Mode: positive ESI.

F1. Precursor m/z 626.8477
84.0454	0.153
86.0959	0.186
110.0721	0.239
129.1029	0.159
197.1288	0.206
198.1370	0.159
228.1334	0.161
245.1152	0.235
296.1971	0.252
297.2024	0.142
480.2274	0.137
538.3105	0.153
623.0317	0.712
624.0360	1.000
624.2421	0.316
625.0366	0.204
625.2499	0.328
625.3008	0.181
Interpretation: Small ions: 129.1029 C6H13N2O+, 86.0959 C5H12N+. Possible markers: 86.0959 (leucine or isoleucine immonium). It comes off at 194 s.

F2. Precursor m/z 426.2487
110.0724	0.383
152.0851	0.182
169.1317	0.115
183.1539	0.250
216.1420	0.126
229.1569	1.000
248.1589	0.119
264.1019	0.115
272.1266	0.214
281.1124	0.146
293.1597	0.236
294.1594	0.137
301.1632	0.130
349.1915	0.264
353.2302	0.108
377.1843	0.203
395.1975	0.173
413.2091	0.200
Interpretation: Best ion formula, uncertain: C22H36NO7+. It comes off at 178 s.

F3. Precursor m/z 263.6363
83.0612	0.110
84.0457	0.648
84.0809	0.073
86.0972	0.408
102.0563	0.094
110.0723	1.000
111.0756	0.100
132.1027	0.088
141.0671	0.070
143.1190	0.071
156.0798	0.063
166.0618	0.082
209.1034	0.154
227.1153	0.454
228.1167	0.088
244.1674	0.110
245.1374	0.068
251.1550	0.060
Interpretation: No confident match or formula. It comes off at 87 s.

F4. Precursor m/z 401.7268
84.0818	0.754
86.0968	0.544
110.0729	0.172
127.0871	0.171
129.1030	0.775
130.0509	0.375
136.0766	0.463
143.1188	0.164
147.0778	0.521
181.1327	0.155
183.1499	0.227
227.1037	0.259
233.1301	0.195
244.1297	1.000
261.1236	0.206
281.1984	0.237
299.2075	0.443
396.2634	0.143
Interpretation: Small ions: 143.1188 C7H15N2O+, 136.0766 C8H10NO+, 129.1030 C6H13N2O+, 127.0871 C6H11N2O+, 86.0968 C5H12N+. Possible markers: 136.0766 (tyrosine immonium), 86.0968 (leucine or isoleucine immonium). It comes off at 139 s.

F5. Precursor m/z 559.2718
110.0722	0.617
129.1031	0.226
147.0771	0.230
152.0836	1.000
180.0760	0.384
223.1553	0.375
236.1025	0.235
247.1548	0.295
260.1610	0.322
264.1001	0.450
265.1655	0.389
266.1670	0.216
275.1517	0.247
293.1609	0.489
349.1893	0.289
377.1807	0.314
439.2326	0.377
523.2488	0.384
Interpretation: Likely formula C23H38N6O10 ([M+H]+, ion C23H39N6O10+). (p = 0.76). It comes off at 60 s.
Annotated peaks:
  129.1031 C6H13N2O+
  147.0771 C5H11N2O3+
  152.0836 C9H12O2+•
  180.0760 C8H10N3O2+
  236.1025 C11H14N3O3+
  260.1610 C11H22N3O4+
  266.1670 C19H22O+•
  439.2326 C21H33N3O7+•
  523.2488 C23H35N6O8+ loss of 2 H2O

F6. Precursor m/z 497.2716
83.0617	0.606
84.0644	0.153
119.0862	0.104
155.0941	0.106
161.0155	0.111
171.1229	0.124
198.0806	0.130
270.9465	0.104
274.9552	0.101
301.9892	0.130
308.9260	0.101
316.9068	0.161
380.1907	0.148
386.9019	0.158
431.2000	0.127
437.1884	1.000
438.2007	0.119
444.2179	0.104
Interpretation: Small ions: 119.0862 C9H11+. It comes off at 332 s.

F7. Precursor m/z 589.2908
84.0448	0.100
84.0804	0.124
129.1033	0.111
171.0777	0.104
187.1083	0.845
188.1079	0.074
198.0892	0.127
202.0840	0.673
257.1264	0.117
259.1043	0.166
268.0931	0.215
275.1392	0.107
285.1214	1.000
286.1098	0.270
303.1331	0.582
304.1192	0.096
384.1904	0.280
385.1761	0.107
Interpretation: Small ions: 84.0804 C5H10N+, 84.0448 C4H6NO+. It comes off at 132 s.

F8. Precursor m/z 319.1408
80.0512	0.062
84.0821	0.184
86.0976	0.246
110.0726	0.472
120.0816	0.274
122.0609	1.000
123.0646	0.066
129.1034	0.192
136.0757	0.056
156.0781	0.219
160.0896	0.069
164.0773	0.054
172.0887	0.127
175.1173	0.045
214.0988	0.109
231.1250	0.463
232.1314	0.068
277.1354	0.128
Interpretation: Likely formula C15H18N4O4 ([M+H]+, ion C15H19N4O4+). Class: Carboxylic acids and derivatives. (p = 0.80). It comes off at 140 s.
Annotated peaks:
  120.0816 C8H10N+
  122.0609 C7H8NO+
  136.0757 C8H10NO+
  172.0887 C12H12O+•
  231.1250 C12H15N4O+ loss of C3H4O3

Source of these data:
Source given for the study: multiple bacteria species
MS platform: maXis
Extract: methanol
Time: 72 h anaerobic incubation
Method: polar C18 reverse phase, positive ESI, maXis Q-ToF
Strain: Clostridium sp. MSTE9
Medium: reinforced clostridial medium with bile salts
Material: bacterial culture
Project: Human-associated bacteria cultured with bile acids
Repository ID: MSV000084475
